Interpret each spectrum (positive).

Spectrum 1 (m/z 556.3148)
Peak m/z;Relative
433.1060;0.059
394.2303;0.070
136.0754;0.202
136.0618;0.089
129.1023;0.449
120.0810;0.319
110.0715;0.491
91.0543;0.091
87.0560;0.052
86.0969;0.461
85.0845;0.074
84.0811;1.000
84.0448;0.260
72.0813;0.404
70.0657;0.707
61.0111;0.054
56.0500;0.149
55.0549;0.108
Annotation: Low-mass fragments fit 120.0810 C8H10N+, 110.0715 C5H8N3+, 91.0543 C7H7+, 87.0560 C3H7N2O+, 86.0969 C5H12N+, 84.0811 C5H10N+, 84.0448 C4H6NO+, 72.0813 C4H10N+, 70.0657 C4H8N+, 56.0500 C3H6N+, 55.0549 C4H7+. Possible markers: 120.0810 (phenylalanine immonium), 110.0715 (histidine immonium), 86.0969 (leucine or isoleucine immonium). Tentative formulas, best first: C34H42N3O4+, score 0.14. Elutes at 364 s.

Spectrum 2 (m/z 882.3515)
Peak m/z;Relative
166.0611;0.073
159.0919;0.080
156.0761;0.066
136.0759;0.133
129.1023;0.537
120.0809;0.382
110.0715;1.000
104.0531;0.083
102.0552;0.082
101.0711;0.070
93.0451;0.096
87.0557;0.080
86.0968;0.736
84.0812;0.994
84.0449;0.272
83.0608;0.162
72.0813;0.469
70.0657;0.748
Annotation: Low-mass fragments fit 159.0919 C10H11N2+, 136.0759 C8H10NO+, 120.0809 C8H10N+, 110.0715 C5H8N3+, 102.0552 C4H8NO2+, 101.0711 C4H9N2O+, 93.0451 C5H5N2+, 87.0557 C3H7N2O+, 86.0968 C5H12N+, 84.0812 C5H10N+, 84.0449 C4H6NO+, 83.0608 C4H7N2+, 72.0813 C4H10N+, 70.0657 C4H8N+. Possible markers: 120.0809 (phenylalanine immonium), 110.0715 (histidine immonium), 86.0968 (leucine or isoleucine immonium). Elutes at 367 s.

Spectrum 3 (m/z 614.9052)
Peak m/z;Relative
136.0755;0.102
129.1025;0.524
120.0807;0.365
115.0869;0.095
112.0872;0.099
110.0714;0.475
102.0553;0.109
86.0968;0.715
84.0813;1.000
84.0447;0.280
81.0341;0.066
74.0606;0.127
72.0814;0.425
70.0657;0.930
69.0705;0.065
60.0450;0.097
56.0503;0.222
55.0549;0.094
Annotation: Low-mass fragments fit 129.1025 C6H13N2O+, 120.0807 C8H10N+, 115.0869 C5H11N2O+, 112.0872 C5H10N3+, 110.0714 C5H8N3+, 102.0553 C4H8NO2+, 86.0968 C5H12N+, 84.0813 C5H10N+, 84.0447 C4H6NO+, 81.0341 C5H5O+, 74.0606 C3H8NO+, 72.0814 C4H10N+, 70.0657 C4H8N+, 69.0705 C5H9+, 60.0450 C2H6NO+, 56.0503 C3H6N+, 55.0549 C4H7+. Possible markers: 120.0807 (phenylalanine immonium), 110.0714 (histidine immonium), 86.0968 (leucine or isoleucine immonium). Elutes at 367 s.

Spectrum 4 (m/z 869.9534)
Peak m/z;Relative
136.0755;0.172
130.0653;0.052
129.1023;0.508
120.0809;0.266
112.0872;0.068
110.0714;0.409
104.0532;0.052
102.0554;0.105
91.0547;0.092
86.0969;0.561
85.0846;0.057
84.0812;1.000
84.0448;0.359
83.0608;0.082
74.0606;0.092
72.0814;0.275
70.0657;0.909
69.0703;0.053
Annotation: Low-mass fragments fit 130.0653 C9H8N+, 120.0809 C8H10N+, 112.0872 C5H10N3+, 110.0714 C5H8N3+, 102.0554 C4H8NO2+, 91.0547 C7H7+, 86.0969 C5H12N+, 84.0812 C5H10N+, 84.0448 C4H6NO+, 83.0608 C4H7N2+, 74.0606 C3H8NO+, 72.0814 C4H10N+, 70.0657 C4H8N+, 69.0703 C5H9+. Possible markers: 120.0809 (phenylalanine immonium), 110.0714 (histidine immonium), 86.0969 (leucine or isoleucine immonium). Elutes at 368 s.

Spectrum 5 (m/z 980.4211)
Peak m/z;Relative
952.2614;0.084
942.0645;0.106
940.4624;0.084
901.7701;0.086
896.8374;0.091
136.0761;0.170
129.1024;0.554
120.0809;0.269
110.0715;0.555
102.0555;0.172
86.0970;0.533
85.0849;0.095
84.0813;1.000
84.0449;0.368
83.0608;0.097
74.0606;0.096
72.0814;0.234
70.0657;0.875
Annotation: Low-mass fragments fit 136.0761 C8H10NO+, 129.1024 C6H13N2O+, 120.0809 C8H10N+, 110.0715 C5H8N3+, 102.0555 C4H8NO2+, 86.0970 C5H12N+, 84.0813 C5H10N+, 84.0449 C4H6NO+, 83.0608 C4H7N2+, 74.0606 C3H8NO+, 72.0814 C4H10N+, 70.0657 C4H8N+. Possible markers: 136.0761 (tyrosine immonium), 120.0809 (phenylalanine immonium), 110.0715 (histidine immonium). Elutes at 369 s.

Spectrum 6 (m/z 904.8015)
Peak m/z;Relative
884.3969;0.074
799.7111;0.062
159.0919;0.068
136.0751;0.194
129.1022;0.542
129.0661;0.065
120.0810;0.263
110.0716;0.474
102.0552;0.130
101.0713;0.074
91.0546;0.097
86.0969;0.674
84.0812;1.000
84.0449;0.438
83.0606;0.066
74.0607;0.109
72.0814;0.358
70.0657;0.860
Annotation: Low-mass fragments fit 159.0919 C10H11N2+, 129.0661 C5H9N2O2+, 120.0810 C8H10N+, 110.0716 C5H8N3+, 102.0552 C4H8NO2+, 101.0713 C4H9N2O+, 91.0546 C7H7+, 86.0969 C5H12N+, 84.0812 C5H10N+, 84.0449 C4H6NO+, 83.0606 C4H7N2+, 74.0607 C3H8NO+, 72.0814 C4H10N+, 70.0657 C4H8N+. Possible markers: 120.0810 (phenylalanine immonium), 110.0716 (histidine immonium), 86.0969 (leucine or isoleucine immonium). Elutes at 369 s.

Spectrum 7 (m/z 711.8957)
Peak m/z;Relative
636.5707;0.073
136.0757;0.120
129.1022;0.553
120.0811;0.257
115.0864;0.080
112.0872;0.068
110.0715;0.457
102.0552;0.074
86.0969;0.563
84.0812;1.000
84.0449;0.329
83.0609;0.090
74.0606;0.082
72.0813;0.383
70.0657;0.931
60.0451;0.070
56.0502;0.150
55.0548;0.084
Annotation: Low-mass fragments fit 120.0811 C8H10N+, 115.0864 C5H11N2O+, 112.0872 C5H10N3+, 110.0715 C5H8N3+, 102.0552 C4H8NO2+, 86.0969 C5H12N+, 84.0812 C5H10N+, 84.0449 C4H6NO+, 83.0609 C4H7N2+, 74.0606 C3H8NO+, 72.0813 C4H10N+, 70.0657 C4H8N+, 60.0451 C2H6NO+, 56.0502 C3H6N+, 55.0548 C4H7+. Possible markers: 120.0811 (phenylalanine immonium), 110.0715 (histidine immonium), 86.0969 (leucine or isoleucine immonium). Elutes at 370 s.

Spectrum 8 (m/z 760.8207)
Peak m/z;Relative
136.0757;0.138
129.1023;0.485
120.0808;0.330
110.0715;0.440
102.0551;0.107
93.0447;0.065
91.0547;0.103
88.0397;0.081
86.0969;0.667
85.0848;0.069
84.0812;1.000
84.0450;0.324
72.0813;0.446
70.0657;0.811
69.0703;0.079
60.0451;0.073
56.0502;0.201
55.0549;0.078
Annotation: Low-mass fragments fit 120.0808 C8H10N+, 110.0715 C5H8N3+, 102.0551 C4H8NO2+, 93.0447 C5H5N2+, 91.0547 C7H7+, 88.0397 C3H6NO2+, 86.0969 C5H12N+, 84.0812 C5H10N+, 84.0450 C4H6NO+, 72.0813 C4H10N+, 70.0657 C4H8N+, 69.0703 C5H9+, 60.0451 C2H6NO+, 56.0502 C3H6N+, 55.0549 C4H7+. Possible markers: 120.0808 (phenylalanine immonium), 110.0715 (histidine immonium), 84.0812 (lysine or pipecolate immonium). Elutes at 370 s.

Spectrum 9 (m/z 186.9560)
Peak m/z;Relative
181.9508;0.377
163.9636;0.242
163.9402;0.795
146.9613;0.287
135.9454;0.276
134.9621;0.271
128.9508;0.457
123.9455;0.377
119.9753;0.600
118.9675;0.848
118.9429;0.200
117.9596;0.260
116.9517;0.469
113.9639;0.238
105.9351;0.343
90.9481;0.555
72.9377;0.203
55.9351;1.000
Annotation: Reads as inorganic or metal-containing ion. Elutes at 450 s.

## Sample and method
Mass spectrometer: Q Exactive Plus
This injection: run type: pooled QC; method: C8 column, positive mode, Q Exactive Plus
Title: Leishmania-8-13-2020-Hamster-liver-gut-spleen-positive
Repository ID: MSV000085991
